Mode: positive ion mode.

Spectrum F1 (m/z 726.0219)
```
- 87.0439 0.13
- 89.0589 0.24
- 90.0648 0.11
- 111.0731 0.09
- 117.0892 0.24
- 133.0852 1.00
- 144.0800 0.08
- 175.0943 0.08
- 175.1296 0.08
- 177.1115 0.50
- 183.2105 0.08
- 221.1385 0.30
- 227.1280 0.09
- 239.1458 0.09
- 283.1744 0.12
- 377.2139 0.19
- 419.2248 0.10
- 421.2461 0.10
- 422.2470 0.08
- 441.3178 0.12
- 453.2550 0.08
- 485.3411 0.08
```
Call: Fragments with one fitting formula: 144.0800 C10H10N+, 89.0589 C4H9O2+, 87.0439 C4H7O2+. Formula: undetermined. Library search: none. Eluted at 8.0 min.

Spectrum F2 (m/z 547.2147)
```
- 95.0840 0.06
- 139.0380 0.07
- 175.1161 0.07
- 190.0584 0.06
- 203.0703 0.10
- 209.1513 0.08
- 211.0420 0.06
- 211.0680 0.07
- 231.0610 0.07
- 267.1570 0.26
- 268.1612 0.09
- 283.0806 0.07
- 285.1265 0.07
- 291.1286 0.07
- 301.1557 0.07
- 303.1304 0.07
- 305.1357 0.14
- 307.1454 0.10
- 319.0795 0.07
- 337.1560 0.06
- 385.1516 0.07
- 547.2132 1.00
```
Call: Ion formula probably C26H36NaO11+. This scan alone may not settle the call. Eluted at 2.9 min.
Assigned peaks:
- 139.0380 C7H7O3+
- 203.0703 C12H11O3+
- 209.1513 C11H22NaO2+
- 267.1570 C13H24NaO4+
- 301.1557 C20H22NaO+
- 303.1304 C10H23O10+
- 305.1357 C15H22NaO5+
- 385.1516 C18H25O9+
- 547.2132 precursor

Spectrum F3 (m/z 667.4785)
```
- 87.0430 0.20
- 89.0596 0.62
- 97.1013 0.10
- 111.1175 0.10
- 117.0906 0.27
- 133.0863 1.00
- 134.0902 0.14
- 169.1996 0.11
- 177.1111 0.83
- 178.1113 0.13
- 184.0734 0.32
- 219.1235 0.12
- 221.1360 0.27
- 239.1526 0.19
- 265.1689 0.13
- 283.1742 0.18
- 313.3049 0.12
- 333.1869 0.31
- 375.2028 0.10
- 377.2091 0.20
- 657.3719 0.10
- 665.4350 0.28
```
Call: Fragments with one fitting formula: 133.0863 C6H13O3+, 111.1175 C8H15+, 97.1013 C7H13+, 89.0596 C4H9O2+. Formula: undetermined. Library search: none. Eluted at 7.5 min.

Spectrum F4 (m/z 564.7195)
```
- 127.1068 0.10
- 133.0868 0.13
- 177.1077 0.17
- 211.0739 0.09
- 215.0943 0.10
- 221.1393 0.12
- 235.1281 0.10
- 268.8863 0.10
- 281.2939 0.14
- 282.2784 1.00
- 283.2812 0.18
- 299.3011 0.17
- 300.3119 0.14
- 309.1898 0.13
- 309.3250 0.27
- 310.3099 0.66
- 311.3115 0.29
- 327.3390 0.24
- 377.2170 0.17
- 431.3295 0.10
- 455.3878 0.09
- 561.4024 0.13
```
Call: Fragments with one fitting formula: 133.0868 C6H13O3+. Formula: undetermined. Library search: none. Eluted at 8.0 min.

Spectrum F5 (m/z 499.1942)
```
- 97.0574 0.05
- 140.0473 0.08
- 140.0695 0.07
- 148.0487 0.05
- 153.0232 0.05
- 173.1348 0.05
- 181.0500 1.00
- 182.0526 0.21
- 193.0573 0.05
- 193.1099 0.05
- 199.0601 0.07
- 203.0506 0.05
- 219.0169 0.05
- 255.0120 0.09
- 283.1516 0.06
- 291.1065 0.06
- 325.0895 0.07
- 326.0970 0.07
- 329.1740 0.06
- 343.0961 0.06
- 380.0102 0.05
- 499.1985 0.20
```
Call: Ion formula probably C25H32NaO9+. Another ion of the same compound would help confirm this. Eluted at 2.8 min.
Assigned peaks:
- 181.0500 C9H9O4+
- 199.0601 C9H11O5+
- 283.1516 C13H24NaO5+
- 325.0895 C13H18NaO8+
- 343.0961 C22H15O4+
- 499.1985 precursor

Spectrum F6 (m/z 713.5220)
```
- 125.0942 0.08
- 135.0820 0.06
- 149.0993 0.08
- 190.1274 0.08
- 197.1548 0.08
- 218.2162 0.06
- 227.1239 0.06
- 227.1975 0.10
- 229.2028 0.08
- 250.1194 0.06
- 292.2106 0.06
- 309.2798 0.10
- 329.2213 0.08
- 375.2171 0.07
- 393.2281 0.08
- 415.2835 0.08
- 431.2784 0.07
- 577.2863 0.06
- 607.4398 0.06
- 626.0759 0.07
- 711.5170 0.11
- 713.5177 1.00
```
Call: Ion formula probably C38H74NaO10+. Another ion of the same compound would help confirm this. Eluted at 8.9 min.

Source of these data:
Species: Homo sapiens
MS platform: maXis
This injection: method: reverse phase C18, ESI positive, maXis Impact HD; treatment: immunosuppressant therapy after organ transplant; extract: methanol 100%; clinical group: transplant recipients, chronic illness
Dataset: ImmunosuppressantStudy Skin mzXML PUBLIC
